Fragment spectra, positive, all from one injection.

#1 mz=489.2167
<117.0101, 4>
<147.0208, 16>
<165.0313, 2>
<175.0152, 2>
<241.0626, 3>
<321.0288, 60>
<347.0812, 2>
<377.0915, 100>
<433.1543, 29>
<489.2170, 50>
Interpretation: Ranked ion formulas (unconfirmed): C28H35NaO4P+ 0.21. Neutral losses: C4H8 to 433.1543. It comes off at 20.6 min.

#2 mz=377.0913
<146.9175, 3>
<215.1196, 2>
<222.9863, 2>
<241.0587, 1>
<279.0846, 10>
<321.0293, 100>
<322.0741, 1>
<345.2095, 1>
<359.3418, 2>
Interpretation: Likely calcium adduct ion: CaC17H21O7+. A better scan would help confirm this. Estimated probability 0.77. It comes off at 20.6 min.

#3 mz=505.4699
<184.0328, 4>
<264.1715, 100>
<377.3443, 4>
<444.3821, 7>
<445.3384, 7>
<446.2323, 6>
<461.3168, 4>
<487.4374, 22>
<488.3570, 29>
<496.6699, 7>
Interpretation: Ion formula probably C30H62N2NaO2+. Another ion of the same compound would help confirm this. It comes off at 20.5 min.

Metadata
Sample origin: Homo sapiens
Acquired on: LTQ Orbitrap Velos
Preparation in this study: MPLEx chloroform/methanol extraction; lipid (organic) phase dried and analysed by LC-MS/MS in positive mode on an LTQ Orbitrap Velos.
Treatment: MERS-CoV delta16 mutant infection
Method: lipidomics, positive mode
Time: 18 hours
Material: Calu-3 2B4 cells
Title: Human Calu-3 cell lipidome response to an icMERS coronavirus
